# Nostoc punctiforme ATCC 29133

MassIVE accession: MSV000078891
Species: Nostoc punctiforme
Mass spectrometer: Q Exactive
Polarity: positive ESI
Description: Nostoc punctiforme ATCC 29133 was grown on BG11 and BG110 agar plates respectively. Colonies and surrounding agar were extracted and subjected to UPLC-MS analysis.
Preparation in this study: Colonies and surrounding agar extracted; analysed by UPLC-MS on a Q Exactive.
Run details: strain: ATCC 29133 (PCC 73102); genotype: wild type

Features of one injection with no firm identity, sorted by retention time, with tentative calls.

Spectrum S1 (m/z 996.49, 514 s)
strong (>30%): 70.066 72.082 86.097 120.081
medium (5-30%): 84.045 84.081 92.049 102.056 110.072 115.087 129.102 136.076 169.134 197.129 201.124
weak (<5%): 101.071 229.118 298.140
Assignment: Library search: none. Formula: undetermined. By mass alone: 136.076 C8H10NO+, 115.087 C5H11N2O+, 110.072 C5H8N3+, 102.056 C4H8NO2+, 86.097 C5H12N+, 84.081 C5H10N+, 84.045 C4H6NO+, 72.082 C4H10N+, 70.066 C4H8N+. Often a marker: 86.097 (leucine or isoleucine immonium), 84.081 (lysine or pipecolate immonium), 84.045 (glutamate or glutamine fragment); isomers are possible.

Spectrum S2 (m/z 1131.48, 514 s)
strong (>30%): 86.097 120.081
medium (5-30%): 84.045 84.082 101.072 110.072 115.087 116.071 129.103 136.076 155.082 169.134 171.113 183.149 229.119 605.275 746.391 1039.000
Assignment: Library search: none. Formula: undetermined. By mass alone: 169.134 C9H17N2O+, 155.082 C7H11N2O2+, 129.103 C6H13N2O+, 116.071 C5H10NO2+, 115.087 C5H11N2O+, 110.072 C5H8N3+, 101.072 C4H9N2O+, 86.097 C5H12N+, 84.082 C5H10N+, 84.045 C4H6NO+. Often a marker: 86.097 (leucine or isoleucine immonium), 84.082 (lysine or pipecolate immonium), 84.045 (glutamate or glutamine fragment); isomers are possible.

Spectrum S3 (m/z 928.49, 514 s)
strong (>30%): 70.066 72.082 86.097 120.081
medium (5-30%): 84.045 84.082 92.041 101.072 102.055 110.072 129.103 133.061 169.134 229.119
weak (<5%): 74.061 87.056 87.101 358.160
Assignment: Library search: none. Formula: undetermined. By mass alone: 169.134 C9H17N2O+, 129.103 C6H13N2O+, 102.055 C4H8NO2+, 101.072 C4H9N2O+, 86.097 C5H12N+, 84.082 C5H10N+, 84.045 C4H6NO+, 72.082 C4H10N+, 70.066 C4H8N+. Often a marker: 86.097 (leucine or isoleucine immonium), 84.045 (glutamate or glutamine fragment), 70.066 (proline immonium); isomers are possible.

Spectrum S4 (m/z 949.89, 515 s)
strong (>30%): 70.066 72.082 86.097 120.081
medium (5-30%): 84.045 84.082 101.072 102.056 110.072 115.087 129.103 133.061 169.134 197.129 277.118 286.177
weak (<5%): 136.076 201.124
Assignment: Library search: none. Formula: undetermined. By mass alone: 169.134 C9H17N2O+, 129.103 C6H13N2O+, 115.087 C5H11N2O+, 110.072 C5H8N3+, 102.056 C4H8NO2+, 101.072 C4H9N2O+, 86.097 C5H12N+, 84.082 C5H10N+, 84.045 C4H6NO+, 72.082 C4H10N+, 70.066 C4H8N+. Often a marker: 110.072 (histidine immonium), 86.097 (leucine or isoleucine immonium), 84.082 (lysine or pipecolate immonium); isomers are possible.

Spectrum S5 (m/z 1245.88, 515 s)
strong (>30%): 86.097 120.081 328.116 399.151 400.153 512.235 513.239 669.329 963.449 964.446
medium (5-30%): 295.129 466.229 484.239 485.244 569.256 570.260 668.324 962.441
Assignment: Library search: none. Formula: undetermined. By mass alone: 86.097 C5H12N+. Often a marker: 86.097 (leucine or isoleucine immonium); isomers are possible.

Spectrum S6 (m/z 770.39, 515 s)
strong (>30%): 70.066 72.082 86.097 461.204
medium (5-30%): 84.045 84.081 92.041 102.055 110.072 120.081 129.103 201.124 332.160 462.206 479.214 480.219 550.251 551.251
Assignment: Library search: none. Formula: undetermined. By mass alone: 129.103 C6H13N2O+, 110.072 C5H8N3+, 102.055 C4H8NO2+, 86.097 C5H12N+, 84.081 C5H10N+, 84.045 C4H6NO+, 72.082 C4H10N+, 70.066 C4H8N+. Often a marker: 86.097 (leucine or isoleucine immonium), 70.066 (proline immonium); isomers are possible.

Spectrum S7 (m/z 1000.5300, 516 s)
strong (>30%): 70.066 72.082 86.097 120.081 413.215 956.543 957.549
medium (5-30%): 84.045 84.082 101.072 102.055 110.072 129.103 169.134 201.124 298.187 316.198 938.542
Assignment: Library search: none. Formula: undetermined. By mass alone: 169.134 C9H17N2O+, 129.103 C6H13N2O+, 102.055 C4H8NO2+, 101.072 C4H9N2O+, 86.097 C5H12N+, 84.082 C5H10N+, 84.045 C4H6NO+, 72.082 C4H10N+, 70.066 C4H8N+. Often a marker: 86.097 (leucine or isoleucine immonium), 84.082 (lysine or pipecolate immonium), 84.045 (glutamate or glutamine fragment); isomers are possible.

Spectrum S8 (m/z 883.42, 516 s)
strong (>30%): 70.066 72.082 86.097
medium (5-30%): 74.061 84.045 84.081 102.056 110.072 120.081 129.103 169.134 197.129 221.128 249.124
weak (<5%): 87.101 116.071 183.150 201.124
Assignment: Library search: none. Formula: undetermined. By mass alone: 169.134 C9H17N2O+, 129.103 C6H13N2O+, 110.072 C5H8N3+, 102.056 C4H8NO2+, 86.097 C5H12N+, 84.081 C5H10N+, 84.045 C4H6NO+, 74.061 C3H8NO+, 72.082 C4H10N+, 70.066 C4H8N+. Often a marker: 86.097 (leucine or isoleucine immonium), 70.066 (proline immonium); isomers are possible.

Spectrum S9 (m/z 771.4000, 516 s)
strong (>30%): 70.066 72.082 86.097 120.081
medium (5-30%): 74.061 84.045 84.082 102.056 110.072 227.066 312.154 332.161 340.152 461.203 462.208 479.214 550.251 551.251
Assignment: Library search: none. Formula: undetermined. By mass alone: 102.056 C4H8NO2+, 86.097 C5H12N+, 84.082 C5H10N+, 84.045 C4H6NO+, 74.061 C3H8NO+, 72.082 C4H10N+, 70.066 C4H8N+. Often a marker: 86.097 (leucine or isoleucine immonium), 70.066 (proline immonium); isomers are possible.

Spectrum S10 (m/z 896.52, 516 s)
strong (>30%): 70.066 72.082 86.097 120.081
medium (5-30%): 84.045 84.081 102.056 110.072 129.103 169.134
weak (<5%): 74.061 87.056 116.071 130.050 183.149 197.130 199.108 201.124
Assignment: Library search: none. Formula: undetermined. By mass alone: 129.103 C6H13N2O+, 102.056 C4H8NO2+, 86.097 C5H12N+, 84.081 C5H10N+, 84.045 C4H6NO+, 72.082 C4H10N+, 70.066 C4H8N+. Often a marker: 86.097 (leucine or isoleucine immonium), 70.066 (proline immonium); isomers are possible.

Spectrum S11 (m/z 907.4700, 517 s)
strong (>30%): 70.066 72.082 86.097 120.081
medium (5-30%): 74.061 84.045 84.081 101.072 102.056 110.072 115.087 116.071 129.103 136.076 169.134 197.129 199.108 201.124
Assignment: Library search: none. Formula: undetermined. By mass alone: 136.076 C8H10NO+, 129.103 C6H13N2O+, 116.071 C5H10NO2+, 115.087 C5H11N2O+, 110.072 C5H8N3+, 102.056 C4H8NO2+, 101.072 C4H9N2O+, 86.097 C5H12N+, 84.081 C5H10N+, 84.045 C4H6NO+, 74.061 C3H8NO+, 72.082 C4H10N+, 70.066 C4H8N+. Often a marker: 110.072 (histidine immonium), 86.097 (leucine or isoleucine immonium), 84.081 (lysine or pipecolate immonium); isomers are possible.

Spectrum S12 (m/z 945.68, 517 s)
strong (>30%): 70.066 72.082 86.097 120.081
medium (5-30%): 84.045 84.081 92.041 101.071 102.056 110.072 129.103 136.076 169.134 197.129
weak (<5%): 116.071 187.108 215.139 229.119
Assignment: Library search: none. Formula: undetermined. By mass alone: 129.103 C6H13N2O+, 110.072 C5H8N3+, 102.056 C4H8NO2+, 101.071 C4H9N2O+, 86.097 C5H12N+, 84.081 C5H10N+, 84.045 C4H6NO+, 72.082 C4H10N+, 70.066 C4H8N+. Often a marker: 86.097 (leucine or isoleucine immonium), 84.045 (glutamate or glutamine fragment), 70.066 (proline immonium); isomers are possible.

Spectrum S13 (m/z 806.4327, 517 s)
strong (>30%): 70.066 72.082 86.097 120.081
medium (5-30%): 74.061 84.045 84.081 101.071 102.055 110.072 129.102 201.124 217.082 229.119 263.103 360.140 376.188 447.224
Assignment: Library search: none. Formula: undetermined. By mass alone: 129.102 C6H13N2O+, 102.055 C4H8NO2+, 101.071 C4H9N2O+, 86.097 C5H12N+, 84.081 C5H10N+, 84.045 C4H6NO+, 74.061 C3H8NO+, 72.082 C4H10N+, 70.066 C4H8N+. Often a marker: 86.097 (leucine or isoleucine immonium), 84.045 (glutamate or glutamine fragment), 70.066 (proline immonium); isomers are possible.

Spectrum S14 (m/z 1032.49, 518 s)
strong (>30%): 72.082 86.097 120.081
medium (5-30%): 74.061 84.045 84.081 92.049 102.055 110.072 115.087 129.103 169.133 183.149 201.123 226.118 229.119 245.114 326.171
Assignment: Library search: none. Formula: undetermined. By mass alone: 129.103 C6H13N2O+, 115.087 C5H11N2O+, 102.055 C4H8NO2+, 92.049 C6H6N+, 86.097 C5H12N+, 84.081 C5H10N+, 84.045 C4H6NO+, 74.061 C3H8NO+, 72.082 C4H10N+. Often a marker: 86.097 (leucine or isoleucine immonium), 84.081 (lysine or pipecolate immonium), 84.045 (glutamate or glutamine fragment); isomers are possible.

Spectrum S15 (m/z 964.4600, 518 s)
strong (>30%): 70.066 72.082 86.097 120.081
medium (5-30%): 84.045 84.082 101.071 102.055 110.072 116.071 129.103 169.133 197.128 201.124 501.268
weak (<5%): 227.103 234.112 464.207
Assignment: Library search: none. Formula: undetermined. By mass alone: 129.103 C6H13N2O+, 116.071 C5H10NO2+, 102.055 C4H8NO2+, 101.071 C4H9N2O+, 86.097 C5H12N+, 84.082 C5H10N+, 84.045 C4H6NO+, 72.082 C4H10N+, 70.066 C4H8N+. Often a marker: 86.097 (leucine or isoleucine immonium), 84.045 (glutamate or glutamine fragment), 70.066 (proline immonium); isomers are possible.

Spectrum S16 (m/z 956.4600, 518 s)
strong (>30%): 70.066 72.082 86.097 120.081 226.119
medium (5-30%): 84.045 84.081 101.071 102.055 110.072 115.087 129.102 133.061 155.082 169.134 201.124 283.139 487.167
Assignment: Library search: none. Formula: undetermined. By mass alone: 169.134 C9H17N2O+, 129.102 C6H13N2O+, 115.087 C5H11N2O+, 110.072 C5H8N3+, 102.055 C4H8NO2+, 101.071 C4H9N2O+, 86.097 C5H12N+, 84.081 C5H10N+, 84.045 C4H6NO+, 72.082 C4H10N+, 70.066 C4H8N+. Often a marker: 86.097 (leucine or isoleucine immonium), 84.045 (glutamate or glutamine fragment), 70.066 (proline immonium); isomers are possible.

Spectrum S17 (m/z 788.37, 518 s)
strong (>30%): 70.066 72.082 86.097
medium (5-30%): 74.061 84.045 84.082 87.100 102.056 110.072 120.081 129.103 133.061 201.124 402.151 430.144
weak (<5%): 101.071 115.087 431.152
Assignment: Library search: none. Formula: undetermined. By mass alone: 129.103 C6H13N2O+, 102.056 C4H8NO2+, 86.097 C5H12N+, 84.082 C5H10N+, 84.045 C4H6NO+, 74.061 C3H8NO+, 72.082 C4H10N+, 70.066 C4H8N+. Often a marker: 86.097 (leucine or isoleucine immonium), 70.066 (proline immonium); isomers are possible.

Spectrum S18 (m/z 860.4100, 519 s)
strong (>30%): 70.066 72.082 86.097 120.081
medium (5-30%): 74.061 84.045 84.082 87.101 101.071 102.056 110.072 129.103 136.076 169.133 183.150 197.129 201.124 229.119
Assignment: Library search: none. Formula: undetermined. By mass alone: 129.103 C6H13N2O+, 110.072 C5H8N3+, 102.056 C4H8NO2+, 101.071 C4H9N2O+, 86.097 C5H12N+, 84.082 C5H10N+, 84.045 C4H6NO+, 74.061 C3H8NO+, 72.082 C4H10N+, 70.066 C4H8N+. Often a marker: 86.097 (leucine or isoleucine immonium), 84.082 (lysine or pipecolate immonium), 84.045 (glutamate or glutamine fragment); isomers are possible.

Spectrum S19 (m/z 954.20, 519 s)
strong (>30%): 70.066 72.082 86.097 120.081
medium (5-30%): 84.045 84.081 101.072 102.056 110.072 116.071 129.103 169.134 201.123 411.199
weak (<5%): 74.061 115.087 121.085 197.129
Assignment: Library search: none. Formula: undetermined. By mass alone: 169.134 C9H17N2O+, 129.103 C6H13N2O+, 116.071 C5H10NO2+, 110.072 C5H8N3+, 102.056 C4H8NO2+, 101.072 C4H9N2O+, 86.097 C5H12N+, 84.081 C5H10N+, 84.045 C4H6NO+, 72.082 C4H10N+, 70.066 C4H8N+. Often a marker: 86.097 (leucine or isoleucine immonium), 84.081 (lysine or pipecolate immonium), 84.045 (glutamate or glutamine fragment); isomers are possible.

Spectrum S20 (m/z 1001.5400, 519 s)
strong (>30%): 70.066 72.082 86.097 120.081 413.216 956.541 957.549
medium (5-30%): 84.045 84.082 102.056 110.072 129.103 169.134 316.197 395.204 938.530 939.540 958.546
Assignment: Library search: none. Formula: undetermined. By mass alone: 169.134 C9H17N2O+, 129.103 C6H13N2O+, 102.056 C4H8NO2+, 86.097 C5H12N+, 84.082 C5H10N+, 84.045 C4H6NO+, 72.082 C4H10N+, 70.066 C4H8N+. Often a marker: 86.097 (leucine or isoleucine immonium), 84.045 (glutamate or glutamine fragment), 70.066 (proline immonium); isomers are possible.

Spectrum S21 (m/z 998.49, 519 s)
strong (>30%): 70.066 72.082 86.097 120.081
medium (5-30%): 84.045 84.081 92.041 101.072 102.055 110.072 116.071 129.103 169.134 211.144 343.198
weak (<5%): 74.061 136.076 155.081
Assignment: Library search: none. Formula: undetermined. By mass alone: 129.103 C6H13N2O+, 116.071 C5H10NO2+, 110.072 C5H8N3+, 102.055 C4H8NO2+, 101.072 C4H9N2O+, 86.097 C5H12N+, 84.081 C5H10N+, 84.045 C4H6NO+, 72.082 C4H10N+, 70.066 C4H8N+. Often a marker: 86.097 (leucine or isoleucine immonium), 84.081 (lysine or pipecolate immonium), 70.066 (proline immonium); isomers are possible.

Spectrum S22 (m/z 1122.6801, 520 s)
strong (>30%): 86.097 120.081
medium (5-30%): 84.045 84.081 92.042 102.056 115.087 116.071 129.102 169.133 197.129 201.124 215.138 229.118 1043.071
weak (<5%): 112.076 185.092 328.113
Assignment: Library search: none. Formula: undetermined. By mass alone: 129.102 C6H13N2O+, 116.071 C5H10NO2+, 115.087 C5H11N2O+, 102.056 C4H8NO2+, 86.097 C5H12N+, 84.081 C5H10N+, 84.045 C4H6NO+. Often a marker: 86.097 (leucine or isoleucine immonium), 84.081 (lysine or pipecolate immonium); isomers are possible.

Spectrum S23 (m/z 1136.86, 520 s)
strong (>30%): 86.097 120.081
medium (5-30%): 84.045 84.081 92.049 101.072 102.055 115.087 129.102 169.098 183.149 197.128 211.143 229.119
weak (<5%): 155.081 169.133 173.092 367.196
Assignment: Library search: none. Formula: undetermined. By mass alone: 169.098 C8H13N2O2+, 129.102 C6H13N2O+, 115.087 C5H11N2O+, 102.055 C4H8NO2+, 101.072 C4H9N2O+, 86.097 C5H12N+, 84.081 C5H10N+, 84.045 C4H6NO+. Often a marker: 86.097 (leucine or isoleucine immonium), 84.081 (lysine or pipecolate immonium), 84.045 (glutamate or glutamine fragment); isomers are possible.

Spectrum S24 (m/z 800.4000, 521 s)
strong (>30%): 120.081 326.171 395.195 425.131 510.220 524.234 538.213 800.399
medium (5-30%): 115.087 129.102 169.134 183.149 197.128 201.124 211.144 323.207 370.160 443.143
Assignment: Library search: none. Formula: undetermined. By mass alone: 115.087 C5H11N2O+.

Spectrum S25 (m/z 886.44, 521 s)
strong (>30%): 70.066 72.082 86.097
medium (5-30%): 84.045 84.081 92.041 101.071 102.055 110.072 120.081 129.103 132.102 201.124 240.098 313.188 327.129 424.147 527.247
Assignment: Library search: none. Formula: undetermined. By mass alone: 132.102 C6H14NO2+, 129.103 C6H13N2O+, 110.072 C5H8N3+, 102.055 C4H8NO2+, 101.071 C4H9N2O+, 86.097 C5H12N+, 84.081 C5H10N+, 84.045 C4H6NO+, 72.082 C4H10N+, 70.066 C4H8N+. Often a marker: 86.097 (leucine or isoleucine immonium), 70.066 (proline immonium); isomers are possible.
